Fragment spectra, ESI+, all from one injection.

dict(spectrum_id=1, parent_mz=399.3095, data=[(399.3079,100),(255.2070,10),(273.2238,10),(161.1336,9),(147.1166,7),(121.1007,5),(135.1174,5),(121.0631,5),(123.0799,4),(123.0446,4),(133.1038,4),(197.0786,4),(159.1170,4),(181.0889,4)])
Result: Small ions: 161.1336 C12H17+, 135.1174 C10H15+. Observed at 7.5 min.

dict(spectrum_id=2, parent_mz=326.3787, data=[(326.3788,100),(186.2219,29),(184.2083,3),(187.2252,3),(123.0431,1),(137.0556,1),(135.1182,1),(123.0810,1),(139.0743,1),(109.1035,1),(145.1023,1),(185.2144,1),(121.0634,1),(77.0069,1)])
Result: [M]+ of C22H48N; probably Didecyl-dimethylammonium, CCCCCCCCCC[N+](C)(C)CCCCCCCCCC or a near isomer. Likely class: Organonitrogen compounds. A better scan would help confirm this. (p = 0.88). Observed at 7.4 min.
Peak assignments: 186.2219 C12H28N+ (C10H20 lost); 326.3788 precursor
Candidates for C22H48N [M]+, with the chance of each: Didecyl-dimethylammonium, CCCCCCCCCC[N+](C)(C)CCCCCCCCCC 39%; something else 61%

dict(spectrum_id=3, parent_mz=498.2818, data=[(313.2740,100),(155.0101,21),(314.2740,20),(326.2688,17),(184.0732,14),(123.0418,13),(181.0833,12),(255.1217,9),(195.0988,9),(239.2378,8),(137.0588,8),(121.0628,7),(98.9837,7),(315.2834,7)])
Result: Composition C22H45NO9P+; not identified further. A better scan would help confirm this. Observed at 6.4 min.

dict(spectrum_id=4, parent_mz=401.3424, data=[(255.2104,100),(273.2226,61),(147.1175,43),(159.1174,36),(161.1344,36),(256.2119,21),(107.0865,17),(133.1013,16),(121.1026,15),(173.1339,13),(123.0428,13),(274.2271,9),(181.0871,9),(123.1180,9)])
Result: C27H45O2+; most likely C27H44O2 as [M+H]+. No structure assigned. Likely class: Steroids and steroid derivatives. (p = 0.75). Observed at 7.7 min.
Peak assignments: 107.0865 C8H11+; 121.1026 C9H13+; 123.1180 C9H15+; 133.1013 C10H13+; 147.1175 C11H15+; 159.1174 C12H15+; 173.1339 C13H17+; 273.2226 C19H29O+ (C8H16O lost)
Candidates, with the chance of each: C=C(C)CCC1OC2CC3C4CCC5CC(O)CCC5(C)C4CCC3(C)C2C1C as [M+H]+ 28%; CC(CO)CCC1OC2CC3C4CCC5CC(O)CCC5(C)C4CCC3(C)C2C1C as [M+H-H2O]+ 6%; CC(CO)CCC1OC2CC3C4CC=C5CCCCC5(C)C4CCC3(C)C2C1C as [M+H]+ 5%; Sapogenins, CC1CCC2(OC1)OC1CC3C4CCC5CCCCC5(C)C4CCC3(C)C1C2C as [M+H]+ 4%; something else 57%

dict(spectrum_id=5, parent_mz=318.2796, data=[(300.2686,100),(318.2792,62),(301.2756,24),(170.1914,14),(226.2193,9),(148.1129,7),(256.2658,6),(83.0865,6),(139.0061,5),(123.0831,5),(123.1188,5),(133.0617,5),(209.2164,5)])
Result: Small ions: 170.1914 C11H24N+, 148.1129 C10H14N+, 83.0865 C6H11+. Observed at 5.6 min.

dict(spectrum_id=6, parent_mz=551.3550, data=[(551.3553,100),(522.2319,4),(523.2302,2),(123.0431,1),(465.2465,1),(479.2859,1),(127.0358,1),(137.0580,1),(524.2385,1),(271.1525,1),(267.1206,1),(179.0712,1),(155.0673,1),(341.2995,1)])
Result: Composition C29H52NaO8+; not identified further. A better scan would help confirm this. Observed at 7.0 min.

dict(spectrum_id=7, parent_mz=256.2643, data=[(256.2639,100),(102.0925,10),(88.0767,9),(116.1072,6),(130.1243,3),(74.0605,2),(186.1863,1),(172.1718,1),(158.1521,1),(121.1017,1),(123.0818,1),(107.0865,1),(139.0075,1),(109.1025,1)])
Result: C16H34NO+; most likely C16H33NO as [M+H]+. No structure assigned. Likely class: Fatty Acyls. (p = 0.92). Observed at 7.7 min.
Peak assignments: 74.0605 C3H8NO+ (C13H26 lost); 88.0767 C4H10NO+ (C12H24 lost); 102.0925 C5H12NO+ (C11H22 lost); 107.0865 C8H11+ (C8H23NO lost); 109.1025 C8H13+ (C8H21NO lost); 116.1072 C6H14NO+ (C10H20 lost); 121.1017 C9H13+ (C7H21NO lost); 130.1243 C7H16NO+ (C9H18 lost); 186.1863 C11H24NO+ (C5H10 lost); 256.2639 precursor
Candidates for C16H33NO [M+H]+, with the chance of each: Palmitamide, CCCCCCCCCCCCCCCC(N)=O 10%; N,N-dimethyltetradecanamide, CCCCCCCCCCCCCC(=O)N(C)C 5%; N-methylpentadecanamide, CCCCCCCCCCCCCCC(=O)NC 4%; something else 81%

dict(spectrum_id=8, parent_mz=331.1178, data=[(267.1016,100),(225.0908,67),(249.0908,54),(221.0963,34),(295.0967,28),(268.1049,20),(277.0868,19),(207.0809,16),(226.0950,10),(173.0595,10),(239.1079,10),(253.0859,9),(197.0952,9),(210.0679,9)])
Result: Tentative composition C18H19O6+. This ion alone may not settle the call. Observed at 3.7 min.

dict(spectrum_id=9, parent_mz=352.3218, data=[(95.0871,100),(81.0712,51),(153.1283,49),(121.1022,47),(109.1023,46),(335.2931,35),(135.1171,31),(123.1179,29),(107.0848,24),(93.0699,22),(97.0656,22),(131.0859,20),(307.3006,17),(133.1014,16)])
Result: Tentative composition C22H42NO2+. (p = 0.84). Observed at 7.7 min.
Peak assignments: 81.0712 C6H9+; 93.0699 C7H9+; 97.0656 C6H9O+; 109.1023 C8H13+; 121.1022 C9H13+; 123.1179 C9H15+; 131.0859 C10H11+; 133.1014 C10H13+; 135.1171 C10H15+; 153.1283 C10H17O+ (C12H25NO lost); 307.3006 C21H39O+ (CH3NO lost)

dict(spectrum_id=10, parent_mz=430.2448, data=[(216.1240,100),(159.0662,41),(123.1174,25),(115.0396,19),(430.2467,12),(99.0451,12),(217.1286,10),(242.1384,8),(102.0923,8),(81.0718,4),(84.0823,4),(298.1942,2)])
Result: [M+H]+ of C21H35NO8, probably COC(=O)CCC(=O)OCCN1C(C)(C)CC(OC(=O)CCC(=O)OC)CC1(C)C. Likely class: Carboxylic acids and derivatives. (p = 0.78). Observed at 3.5 min.
Peak assignments: 99.0451 C5H7O2+; 102.0923 C5H12NO+; 115.0396 C5H7O3+; 123.1174 C9H15+; 159.0662 C7H11O4+; 216.1240 C10H18NO4+; 430.2467 precursor
Candidates for C21H35NO8 [M+H]+, with the chance of each: COC(=O)CCC(=O)OCCN1C(C)(C)CC(OC(=O)CCC(=O)OC)CC1(C)C 78%; something else 22%

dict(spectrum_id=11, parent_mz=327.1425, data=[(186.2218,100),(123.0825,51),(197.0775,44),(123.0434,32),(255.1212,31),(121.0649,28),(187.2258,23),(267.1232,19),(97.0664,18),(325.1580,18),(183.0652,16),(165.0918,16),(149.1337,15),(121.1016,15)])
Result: Neutral losses: C2H4O2 to 267.1232. Small ions: 149.1337 C11H17+, 121.1016 C9H13+. Observed at 7.7 min.

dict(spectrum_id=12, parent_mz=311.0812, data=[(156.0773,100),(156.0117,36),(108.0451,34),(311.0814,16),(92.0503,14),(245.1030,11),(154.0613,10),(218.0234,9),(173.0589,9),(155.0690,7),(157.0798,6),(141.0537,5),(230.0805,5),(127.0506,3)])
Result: [M+H]+ of C12H14N4O4S, probably Sulfadimethoxine, COc1cc(NS(=O)(=O)c2ccc(N)cc2)nc(OC)n1. Likely class: Benzene and substituted derivatives. (p = 0.79). Observed at 3.9 min.
Peak assignments: 92.0503 C6H6N+; 108.0451 C6H6NO+; 154.0613 C6H8N3O2+ (C6H7NO2S lost); 156.0117 C6H6NO2S+ (C6H9N3O2 lost); 156.0773 C6H10N3O2+ (C6H5NO2S lost); 218.0234 C6H8N3O4S+ (C6H7N lost); 311.0814 precursor
Candidates for C12H14N4O4S [M+H]+, with the chance of each: Sulfadimethoxine, COc1cc(NS(=O)(=O)c2ccc(N)cc2)nc(OC)n1 79%; sulphamoprine, COc1cc(OC)nc(NS(=O)(=O)c2ccc(N)cc2)n1 9%; Sulfadoxine, COc1ncnc(NS(=O)(=O)c2ccc(N)cc2)c1OC 5%; something else 7%

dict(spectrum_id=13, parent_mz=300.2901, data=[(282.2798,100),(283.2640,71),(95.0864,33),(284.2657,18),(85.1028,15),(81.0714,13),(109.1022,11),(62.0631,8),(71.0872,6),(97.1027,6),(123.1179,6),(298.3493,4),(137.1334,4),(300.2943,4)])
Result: [M+H]+ of C18H37NO2; probably Palmitoylethanolamide, CCCCCCCCCCCCCCCC(=O)NCCO or a near isomer. Likely class: Organonitrogen compounds. (p = 0.74). Observed at 7.4 min.
Peak assignments: 95.0864 C7H11+; 109.1022 C8H13+ (C10H25NO2 lost); 123.1179 C9H15+ (C9H23NO2 lost); 137.1334 C10H17+ (C8H21NO2 lost); 282.2798 C18H36NO+ (H2O lost); 283.2640 C18H35O2+ (NH3 lost); 300.2943 precursor
Candidates for C18H37NO2 [M+H]+, with the chance of each: Palmitoylethanolamide, CCCCCCCCCCCCCCCC(=O)NCCO 74%; 2-aminoethyl hexadecanoate, CCCCCCCCCCCCCCCC(=O)OCCN 4%; something else 22%

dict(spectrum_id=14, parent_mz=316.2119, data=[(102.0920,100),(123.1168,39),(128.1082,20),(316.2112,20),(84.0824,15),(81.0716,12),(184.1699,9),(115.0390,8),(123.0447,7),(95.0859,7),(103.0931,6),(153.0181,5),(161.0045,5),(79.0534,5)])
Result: C16H30NO5+; most likely C16H29NO5 as [M+H]+. No structure assigned. Likely class: Fatty Acyls. (p = 0.89). Observed at 2.6 min.
Peak assignments: 95.0859 C7H11+; 102.0920 C5H12NO+; 115.0390 C5H7O3+; 123.1168 C9H15+ (C7H15NO5 lost); 128.1082 C7H14NO+ (C9H16O4 lost); 153.0181 C7H5O4+ (C9H25NO lost); 184.1699 C11H22NO+ (C5H8O4 lost); 316.2112 precursor
Candidates for C16H29NO5 [M+H]+, with the chance of each: COC(=O)CCC(=O)OCCN1C(C)(C)CC(O)CC1(C)C 11%; CC1(C)CC(OC(=O)CCCC(=O)O)CC(C)(C)N1CCO (in silico) 3%; COC(=O)CCC(=O)OC1CC(C)(C)N(CCO)C(C)(C)C1 (in silico) 3%; something else 83%

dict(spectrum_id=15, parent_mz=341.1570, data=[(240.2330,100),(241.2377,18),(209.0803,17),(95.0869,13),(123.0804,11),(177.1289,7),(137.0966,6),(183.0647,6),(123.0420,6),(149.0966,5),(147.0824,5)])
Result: Tentative composition C15H26NaO7+. The call may need more than this one scan. Some main peaks are unassigned, so the spectrum may be mixed. Observed at 5.2 min.

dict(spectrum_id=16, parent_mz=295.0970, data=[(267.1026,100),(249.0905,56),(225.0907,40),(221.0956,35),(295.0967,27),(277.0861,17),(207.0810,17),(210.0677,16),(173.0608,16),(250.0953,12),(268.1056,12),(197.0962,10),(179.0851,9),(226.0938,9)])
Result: Tentative composition C18H15O4+. Possibly formed in the source. Observed at 3.7 min.

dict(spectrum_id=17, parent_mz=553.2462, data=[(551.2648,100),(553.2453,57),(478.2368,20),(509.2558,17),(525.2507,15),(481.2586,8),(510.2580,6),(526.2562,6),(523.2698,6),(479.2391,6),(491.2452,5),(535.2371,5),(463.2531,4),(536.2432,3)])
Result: Tentative composition C32H33N4O5+. A better scan would help confirm this. Observed at 7.6 min.

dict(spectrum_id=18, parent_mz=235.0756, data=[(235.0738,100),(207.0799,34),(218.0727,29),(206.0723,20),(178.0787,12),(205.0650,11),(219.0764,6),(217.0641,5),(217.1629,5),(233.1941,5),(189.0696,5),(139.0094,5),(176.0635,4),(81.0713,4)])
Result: Tentative composition C16H11O2+. The call may need more than this one scan. Observed at 6.0 min.

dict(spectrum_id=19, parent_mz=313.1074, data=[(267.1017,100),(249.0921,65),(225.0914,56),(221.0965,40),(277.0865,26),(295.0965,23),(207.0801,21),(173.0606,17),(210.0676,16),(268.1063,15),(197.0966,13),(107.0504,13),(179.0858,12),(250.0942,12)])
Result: C18H17O5+; most likely C18H16O5 as [M+H]+. No structure assigned. (p = 0.90). Observed at 3.7 min.
Peak assignments: 107.0504 C7H7O+; 173.0606 C11H9O2+ (C7H8O3 lost); 179.0858 C14H11+ (C4H6O5 lost); 197.0966 C14H13O+ (C4H4O4 lost); 221.0965 C16H13O+ (C2H4O4 lost); 225.0914 C15H13O2+ (C3H4O3 lost); 249.0921 C17H13O2+ (CH2O2 + H2O lost); 277.0865 C18H13O3+ (2 H2O lost)

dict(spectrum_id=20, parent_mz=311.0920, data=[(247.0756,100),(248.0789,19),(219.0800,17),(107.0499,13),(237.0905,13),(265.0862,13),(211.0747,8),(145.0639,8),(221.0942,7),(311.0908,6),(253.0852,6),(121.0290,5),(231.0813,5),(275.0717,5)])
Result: Composition C18H15O5+; not identified further. This ion alone may not settle the call. Observed at 3.5 min.

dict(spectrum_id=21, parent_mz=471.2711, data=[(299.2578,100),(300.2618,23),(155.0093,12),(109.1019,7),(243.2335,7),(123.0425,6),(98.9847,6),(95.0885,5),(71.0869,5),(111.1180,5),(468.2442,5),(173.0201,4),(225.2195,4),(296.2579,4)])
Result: Tentative composition C21H44O9P+. A better scan would help confirm this. Observed at 6.2 min.

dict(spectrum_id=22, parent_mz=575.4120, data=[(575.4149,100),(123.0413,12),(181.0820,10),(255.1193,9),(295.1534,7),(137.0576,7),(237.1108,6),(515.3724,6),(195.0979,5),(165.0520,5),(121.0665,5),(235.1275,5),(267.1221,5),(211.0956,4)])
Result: No annotation. Observed at 7.5 min.

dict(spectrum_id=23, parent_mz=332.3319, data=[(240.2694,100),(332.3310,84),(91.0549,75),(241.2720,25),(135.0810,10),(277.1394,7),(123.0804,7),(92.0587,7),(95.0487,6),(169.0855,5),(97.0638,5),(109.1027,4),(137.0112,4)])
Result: Ranked ion formulas (unconfirmed): C23H42N+ (score 0.70, explains 41%). Assuming C23H42N+: fragment formulas: 240.2694 C16H34N+, 91.0549 C7H7+. Observed at 7.1 min.

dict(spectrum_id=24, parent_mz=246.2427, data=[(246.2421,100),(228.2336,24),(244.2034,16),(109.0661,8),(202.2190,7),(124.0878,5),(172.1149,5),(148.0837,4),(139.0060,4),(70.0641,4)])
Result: Neutral losses: H2O to 228.2336. Observed at 4.5 min.

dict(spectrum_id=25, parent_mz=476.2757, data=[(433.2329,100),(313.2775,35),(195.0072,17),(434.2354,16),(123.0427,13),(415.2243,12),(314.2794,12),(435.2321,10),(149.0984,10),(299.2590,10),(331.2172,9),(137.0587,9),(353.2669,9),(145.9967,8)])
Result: Tentatively the lipid LPE 16:0 (C21H44NO7P, [M+Na]+). Observed at 6.4 min.

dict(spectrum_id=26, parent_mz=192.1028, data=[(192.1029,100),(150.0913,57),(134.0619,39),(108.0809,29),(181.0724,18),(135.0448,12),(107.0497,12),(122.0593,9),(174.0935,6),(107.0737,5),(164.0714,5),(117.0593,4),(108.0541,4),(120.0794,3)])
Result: Tentative composition C11H14NO2+. A better scan would help confirm this. (p = 0.79). Observed at 2.6 min.
Peak assignments: 107.0497 C7H7O+ (C4H7NO lost); 108.0809 C7H10N+ (C4H4O2 lost); 135.0448 C8H7O2+ (C3H7N lost); 150.0913 C9H12NO+ (C2H2O lost); 164.0714 C9H10NO2+ (C2H4 lost); 192.1029 precursor

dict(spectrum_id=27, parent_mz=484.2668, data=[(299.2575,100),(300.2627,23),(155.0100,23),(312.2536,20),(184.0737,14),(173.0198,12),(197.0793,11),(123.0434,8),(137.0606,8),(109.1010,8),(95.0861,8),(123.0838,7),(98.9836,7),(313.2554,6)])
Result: Tentative composition C21H43NO9P+. A better scan would help confirm this. Observed at 6.0 min.

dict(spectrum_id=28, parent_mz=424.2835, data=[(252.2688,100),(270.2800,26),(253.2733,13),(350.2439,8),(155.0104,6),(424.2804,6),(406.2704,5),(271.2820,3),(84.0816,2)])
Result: C20H43NO6P+; most likely C20H42NO6P as [M+H]+. No structure assigned. Observed at 6.2 min.

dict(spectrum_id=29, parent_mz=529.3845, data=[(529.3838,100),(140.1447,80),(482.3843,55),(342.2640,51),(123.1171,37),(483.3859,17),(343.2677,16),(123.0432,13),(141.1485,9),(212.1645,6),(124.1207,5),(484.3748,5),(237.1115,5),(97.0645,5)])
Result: Small ions: 140.1447 C9H18N+, 123.1171 C9H15+. Observed at 5.3 min.

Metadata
Organism: Ceratotherium simum simum
MS platform: maXis
Preparation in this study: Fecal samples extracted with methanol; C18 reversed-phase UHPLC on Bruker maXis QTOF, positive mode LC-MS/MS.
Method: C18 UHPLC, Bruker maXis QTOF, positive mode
Extract: methanol
Material: feces
Title: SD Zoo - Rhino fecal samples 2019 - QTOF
